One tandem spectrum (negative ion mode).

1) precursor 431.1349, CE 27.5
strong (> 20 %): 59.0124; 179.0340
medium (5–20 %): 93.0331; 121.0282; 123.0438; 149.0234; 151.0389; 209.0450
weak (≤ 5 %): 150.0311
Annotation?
No formula scored well. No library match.

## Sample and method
Species named by the depositors: Ginkgo biloba
Mass spectrometer: Q Exactive
Title: Reference metabolome of Ginkgo biloba, several tissues, redundant spectra removed
